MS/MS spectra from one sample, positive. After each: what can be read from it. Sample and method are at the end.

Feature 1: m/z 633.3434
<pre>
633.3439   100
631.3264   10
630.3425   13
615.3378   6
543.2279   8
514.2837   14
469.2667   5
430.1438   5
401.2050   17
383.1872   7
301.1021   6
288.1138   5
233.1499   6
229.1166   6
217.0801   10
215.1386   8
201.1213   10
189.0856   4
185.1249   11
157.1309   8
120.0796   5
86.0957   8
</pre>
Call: Small ions: 120.0796 C8H10N+, 86.0957 C5H12N+. Retention time: 2.4 min.

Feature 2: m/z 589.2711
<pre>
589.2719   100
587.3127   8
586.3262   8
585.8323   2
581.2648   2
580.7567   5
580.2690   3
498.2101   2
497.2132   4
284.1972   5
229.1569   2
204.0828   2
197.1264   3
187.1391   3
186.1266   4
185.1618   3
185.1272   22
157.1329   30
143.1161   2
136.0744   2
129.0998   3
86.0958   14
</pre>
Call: Small ions: 157.1329 C8H17N2O+, 86.0958 C5H12N+. Retention time: 2.5 min.

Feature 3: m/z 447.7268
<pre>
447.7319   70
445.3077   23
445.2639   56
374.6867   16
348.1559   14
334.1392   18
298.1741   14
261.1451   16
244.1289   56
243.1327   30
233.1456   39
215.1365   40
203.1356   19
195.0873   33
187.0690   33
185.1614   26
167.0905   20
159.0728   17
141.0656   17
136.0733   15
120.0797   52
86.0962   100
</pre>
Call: Small ions: 120.0797 C8H10N+, 86.0962 C5H12N+. Retention time: 2.5 min.

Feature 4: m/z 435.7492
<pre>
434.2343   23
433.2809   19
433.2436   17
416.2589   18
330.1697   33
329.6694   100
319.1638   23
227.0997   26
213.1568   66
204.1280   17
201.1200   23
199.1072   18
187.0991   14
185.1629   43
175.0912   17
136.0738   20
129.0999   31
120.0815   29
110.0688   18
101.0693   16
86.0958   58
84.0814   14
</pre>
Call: Small ions: 101.0693 C4H9N2O+, 86.0958 C5H12N+. Retention time: 2.5 min.

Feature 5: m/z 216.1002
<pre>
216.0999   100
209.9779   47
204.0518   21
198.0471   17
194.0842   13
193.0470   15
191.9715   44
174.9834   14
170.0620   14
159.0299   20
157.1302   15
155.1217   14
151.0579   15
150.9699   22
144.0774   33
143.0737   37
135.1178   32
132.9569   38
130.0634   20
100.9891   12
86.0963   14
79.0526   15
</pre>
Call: Tentative composition C13H14NO2+. This scan alone may not settle the call. Some main peaks are unassigned, so the spectrum may be mixed. Retention time: 2.9 min.

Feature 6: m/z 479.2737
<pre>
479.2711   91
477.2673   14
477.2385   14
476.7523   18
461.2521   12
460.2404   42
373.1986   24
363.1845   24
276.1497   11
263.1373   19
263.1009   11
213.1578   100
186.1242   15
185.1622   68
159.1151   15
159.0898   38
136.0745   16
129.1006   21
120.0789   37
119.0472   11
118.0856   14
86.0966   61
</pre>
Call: Small ions: 159.1151 C12H15+, 159.0898 C10H11N2+, 118.0856 C5H12NO2+, 86.0966 C5H12N+. Candidate ion formulas, none certain: C25H39N2O7+ (score 0.19, explains 70%). Retention time: 2.9 min.

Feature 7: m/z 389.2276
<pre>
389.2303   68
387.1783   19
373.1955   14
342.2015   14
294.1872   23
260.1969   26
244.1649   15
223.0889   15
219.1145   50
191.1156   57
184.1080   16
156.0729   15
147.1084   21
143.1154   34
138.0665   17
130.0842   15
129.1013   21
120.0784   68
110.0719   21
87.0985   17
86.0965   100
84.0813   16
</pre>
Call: Small ions: 86.0965 C5H12N+. Retention time: 3.0 min.

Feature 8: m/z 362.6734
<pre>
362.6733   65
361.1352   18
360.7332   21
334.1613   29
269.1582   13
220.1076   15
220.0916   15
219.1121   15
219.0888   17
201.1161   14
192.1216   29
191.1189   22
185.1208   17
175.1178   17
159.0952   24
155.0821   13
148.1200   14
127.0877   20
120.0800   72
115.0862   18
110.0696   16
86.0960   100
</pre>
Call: Small ions: 120.0800 C8H10N+, 115.0862 C5H11N2O+, 86.0960 C5H12N+. Retention time: 3.0 min.

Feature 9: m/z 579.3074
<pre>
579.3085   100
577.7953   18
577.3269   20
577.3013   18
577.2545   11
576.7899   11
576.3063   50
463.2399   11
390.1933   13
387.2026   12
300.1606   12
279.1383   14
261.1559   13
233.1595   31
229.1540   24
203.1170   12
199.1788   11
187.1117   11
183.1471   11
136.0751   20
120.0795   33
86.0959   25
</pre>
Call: Small ions: 136.0751 C8H10NO+, 120.0795 C8H10N+, 86.0959 C5H12N+. Retention time: 3.0 min.

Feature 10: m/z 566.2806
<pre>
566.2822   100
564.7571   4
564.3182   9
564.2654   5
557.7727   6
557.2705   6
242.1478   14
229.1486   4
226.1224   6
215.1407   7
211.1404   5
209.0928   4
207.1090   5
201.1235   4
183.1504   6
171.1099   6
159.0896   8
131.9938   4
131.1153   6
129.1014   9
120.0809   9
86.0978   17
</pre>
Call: Unassigned. Retention time: 3.1 min.

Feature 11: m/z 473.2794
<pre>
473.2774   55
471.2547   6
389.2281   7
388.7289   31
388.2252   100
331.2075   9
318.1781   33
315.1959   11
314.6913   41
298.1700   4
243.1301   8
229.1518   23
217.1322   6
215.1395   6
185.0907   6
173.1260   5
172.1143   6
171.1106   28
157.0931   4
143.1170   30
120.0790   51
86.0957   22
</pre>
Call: Small ions: 143.1170 C7H15N2O+, 86.0957 C5H12N+. Retention time: 3.2 min.

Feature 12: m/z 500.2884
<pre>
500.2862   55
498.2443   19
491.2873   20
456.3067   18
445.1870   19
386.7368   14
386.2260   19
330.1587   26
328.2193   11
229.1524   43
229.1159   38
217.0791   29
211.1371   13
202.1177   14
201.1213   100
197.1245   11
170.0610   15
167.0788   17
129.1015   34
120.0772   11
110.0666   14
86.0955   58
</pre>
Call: Small ions: 129.1015 C6H13N2O+, 86.0955 C5H12N+. Retention time: 3.2 min.

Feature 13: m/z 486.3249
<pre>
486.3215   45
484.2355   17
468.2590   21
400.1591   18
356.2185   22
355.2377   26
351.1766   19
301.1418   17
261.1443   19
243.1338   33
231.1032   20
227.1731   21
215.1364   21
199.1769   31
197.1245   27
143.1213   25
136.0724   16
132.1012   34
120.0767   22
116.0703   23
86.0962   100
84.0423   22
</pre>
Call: Small ions: 132.1012 C6H14NO2+, 116.0703 C5H10NO2+, 86.0962 C5H12N+. Retention time: 3.3 min.

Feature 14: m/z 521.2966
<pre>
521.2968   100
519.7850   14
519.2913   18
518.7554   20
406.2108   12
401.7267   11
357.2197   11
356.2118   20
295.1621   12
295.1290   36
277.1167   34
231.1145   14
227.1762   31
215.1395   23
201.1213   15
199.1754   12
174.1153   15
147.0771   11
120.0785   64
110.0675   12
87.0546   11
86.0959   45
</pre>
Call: Small ions: 87.0546 C3H7N2O+, 86.0959 C5H12N+. Retention time: 3.4 min.

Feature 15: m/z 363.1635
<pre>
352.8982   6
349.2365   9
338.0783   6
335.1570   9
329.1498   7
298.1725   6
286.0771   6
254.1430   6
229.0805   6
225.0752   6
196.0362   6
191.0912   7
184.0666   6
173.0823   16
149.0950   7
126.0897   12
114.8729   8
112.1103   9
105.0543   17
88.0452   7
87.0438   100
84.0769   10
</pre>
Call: Likely CC(O)CC(=O)OC(C)CC(=O)OC(C)CC(=O)OC(C)CC(=O)O (C16H26O9, [M+H]+). Retention time: 3.5 min.
Annotated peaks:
- 149.0950: C10H13O+
- 105.0543: C4H9O3+
- 87.0438: C4H7O2+
Structure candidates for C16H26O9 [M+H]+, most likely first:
- CC(O)CC(=O)OC(C)CC(=O)OC(C)CC(=O)OC(C)CC(=O)O: 0.71
- not listed: 0.29

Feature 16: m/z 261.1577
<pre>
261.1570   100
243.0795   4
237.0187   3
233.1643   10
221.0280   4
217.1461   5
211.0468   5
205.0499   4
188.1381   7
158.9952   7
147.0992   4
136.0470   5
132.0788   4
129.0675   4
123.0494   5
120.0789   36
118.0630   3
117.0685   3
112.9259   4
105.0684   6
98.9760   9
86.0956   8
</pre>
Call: Tentative composition C15H21N2O2+. Retention time: 3.7 min.

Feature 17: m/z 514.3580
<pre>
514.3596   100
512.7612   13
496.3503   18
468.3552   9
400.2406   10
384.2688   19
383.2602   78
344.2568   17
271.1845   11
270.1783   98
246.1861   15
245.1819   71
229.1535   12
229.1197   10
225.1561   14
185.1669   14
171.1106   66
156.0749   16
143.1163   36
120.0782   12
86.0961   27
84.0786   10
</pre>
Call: Small ions: 156.0749 C6H10N3O2+, 86.0961 C5H12N+. Candidate ion formulas, none certain: C25H48N5O6+ (score 0.27, explains 74%). Retention time: 3.8 min.

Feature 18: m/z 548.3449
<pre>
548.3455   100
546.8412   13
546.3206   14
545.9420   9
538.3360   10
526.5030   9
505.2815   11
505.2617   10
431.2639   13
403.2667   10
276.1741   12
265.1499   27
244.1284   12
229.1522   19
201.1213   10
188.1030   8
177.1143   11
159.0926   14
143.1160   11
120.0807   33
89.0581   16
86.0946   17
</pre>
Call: Small ions: 120.0807 C8H10N+, 89.0581 C4H9O2+, 86.0946 C5H12N+. Retention time: 3.9 min.

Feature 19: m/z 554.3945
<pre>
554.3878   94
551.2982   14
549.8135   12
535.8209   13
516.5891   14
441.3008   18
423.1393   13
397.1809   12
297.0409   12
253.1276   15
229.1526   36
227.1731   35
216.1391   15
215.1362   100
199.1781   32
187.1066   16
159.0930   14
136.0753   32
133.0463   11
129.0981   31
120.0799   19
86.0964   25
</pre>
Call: Small ions: 136.0753 C8H10NO+, 120.0799 C8H10N+, 86.0964 C5H12N+. Retention time: 3.9 min.

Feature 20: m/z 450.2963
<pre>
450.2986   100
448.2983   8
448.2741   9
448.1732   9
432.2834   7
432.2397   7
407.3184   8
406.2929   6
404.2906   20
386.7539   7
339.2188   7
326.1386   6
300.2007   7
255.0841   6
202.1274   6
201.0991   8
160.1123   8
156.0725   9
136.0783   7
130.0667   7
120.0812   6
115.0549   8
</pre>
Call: Neutral losses: H2O to 432.2834, CH2O2 to 404.2906. Retention time: 4.2 min.

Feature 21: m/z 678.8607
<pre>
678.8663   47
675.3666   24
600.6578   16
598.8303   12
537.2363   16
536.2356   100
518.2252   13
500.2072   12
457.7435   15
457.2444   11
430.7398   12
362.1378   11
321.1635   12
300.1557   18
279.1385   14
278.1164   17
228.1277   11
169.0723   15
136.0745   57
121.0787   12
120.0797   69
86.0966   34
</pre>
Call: Small ions: 120.0797 C8H10N+, 86.0966 C5H12N+. Retention time: 4.4 min.

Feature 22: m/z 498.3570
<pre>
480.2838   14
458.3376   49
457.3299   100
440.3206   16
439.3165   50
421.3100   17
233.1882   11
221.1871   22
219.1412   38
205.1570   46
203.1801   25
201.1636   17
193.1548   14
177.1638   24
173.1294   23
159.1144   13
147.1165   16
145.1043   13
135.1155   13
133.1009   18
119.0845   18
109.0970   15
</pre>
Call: Tentative composition C31H48NO4+. Another ion of the same compound would help confirm this. Retention time: 5.2 min.
Annotated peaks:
- 458.3376: C29H46O4+•
- 457.3299: C29H45O4+ (C2H3N lost)
- 439.3165: C29H43O3+ (C2H5NO lost)
- 233.1882: C16H25O+
- 221.1871: C15H25O+
- 205.1570: C14H21O+
- 159.1144: C12H15+
- 147.1165: C11H15+
- 135.1155: C10H15+
- 133.1009: C10H13+
- 119.0845: C9H11+

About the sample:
Organism or sample type: Mus musculus
Instrument: maXis
Study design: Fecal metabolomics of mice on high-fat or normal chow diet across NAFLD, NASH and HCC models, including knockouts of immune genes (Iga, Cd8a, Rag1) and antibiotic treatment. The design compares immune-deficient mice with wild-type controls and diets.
This injection: material: feces; antibiotics: none; extract: ethanol-water (9:1); strain: C57Bl/6; genotype: wild type; method: reverse phase C18, ESI positive, maXis Impact HD; treatment: normal chow diet; time: 6 months
Study: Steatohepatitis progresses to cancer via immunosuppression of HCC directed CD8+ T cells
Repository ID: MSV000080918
